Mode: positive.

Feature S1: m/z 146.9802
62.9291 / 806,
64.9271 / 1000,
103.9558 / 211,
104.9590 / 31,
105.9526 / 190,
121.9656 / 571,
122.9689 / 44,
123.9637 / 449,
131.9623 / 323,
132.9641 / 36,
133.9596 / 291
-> Reads as inorganic or metal-containing ion. Estimated probability 0.80. Observed at 9.8 min.

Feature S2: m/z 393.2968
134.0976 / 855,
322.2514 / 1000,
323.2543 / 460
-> Ion formula probably C22H42NaO4+. This scan alone may not settle the call. Observed at 9.9 min.

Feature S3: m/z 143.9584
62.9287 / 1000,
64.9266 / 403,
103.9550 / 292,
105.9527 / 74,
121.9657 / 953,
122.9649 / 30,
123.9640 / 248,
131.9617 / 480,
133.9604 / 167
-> Reads as inorganic or metal-containing ion. Estimated probability 0.80. Observed at 10.3 min.

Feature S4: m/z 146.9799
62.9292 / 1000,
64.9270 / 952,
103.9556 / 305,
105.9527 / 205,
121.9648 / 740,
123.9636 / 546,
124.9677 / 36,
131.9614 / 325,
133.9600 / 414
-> Reads as inorganic or metal-containing ion. Estimated probability 0.80. Observed at 10.9 min.

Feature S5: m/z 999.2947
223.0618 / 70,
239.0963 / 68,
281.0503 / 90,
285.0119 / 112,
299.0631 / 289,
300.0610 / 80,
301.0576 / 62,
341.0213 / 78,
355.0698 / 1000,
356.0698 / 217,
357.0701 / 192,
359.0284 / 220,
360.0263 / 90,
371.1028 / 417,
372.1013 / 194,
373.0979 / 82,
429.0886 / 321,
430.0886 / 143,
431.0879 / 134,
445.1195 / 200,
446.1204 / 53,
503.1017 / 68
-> Reads as siloxane background ion. Estimated probability 0.95. Observed at 11.4 min.

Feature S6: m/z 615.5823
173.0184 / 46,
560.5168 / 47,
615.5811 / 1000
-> Composition C38H76N2NaO2+; not identified further. This ion alone may not settle the call. Observed at 11.7 min.

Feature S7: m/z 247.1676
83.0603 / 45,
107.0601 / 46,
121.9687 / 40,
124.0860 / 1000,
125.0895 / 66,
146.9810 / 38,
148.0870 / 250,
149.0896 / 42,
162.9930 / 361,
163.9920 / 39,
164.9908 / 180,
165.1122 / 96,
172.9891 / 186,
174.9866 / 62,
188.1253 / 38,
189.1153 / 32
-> Composition C12H19N6+; not identified further. This scan alone may not settle the call. Observed at 12.1 min.

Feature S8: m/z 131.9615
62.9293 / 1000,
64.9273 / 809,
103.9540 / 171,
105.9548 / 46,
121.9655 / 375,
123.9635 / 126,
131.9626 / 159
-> Reads as inorganic or metal-containing ion. Estimated probability 0.80. Observed at 12.2 min.

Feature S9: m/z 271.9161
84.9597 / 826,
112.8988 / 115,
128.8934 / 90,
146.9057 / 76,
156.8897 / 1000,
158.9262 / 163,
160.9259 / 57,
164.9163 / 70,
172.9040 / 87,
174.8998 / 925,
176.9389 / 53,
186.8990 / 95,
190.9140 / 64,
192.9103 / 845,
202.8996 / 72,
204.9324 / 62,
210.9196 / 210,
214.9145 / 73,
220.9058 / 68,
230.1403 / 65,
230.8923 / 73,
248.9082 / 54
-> Reads as inorganic or metal-containing ion. Estimated probability 0.80. Observed at 12.3 min.

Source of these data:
Organism or sample type: Acinonyx jubatus
Mass spectrometer: maXis
Preparation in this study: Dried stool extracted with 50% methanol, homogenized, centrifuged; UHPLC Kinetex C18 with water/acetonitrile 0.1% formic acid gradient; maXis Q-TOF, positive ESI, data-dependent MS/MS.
Run type: standard
Data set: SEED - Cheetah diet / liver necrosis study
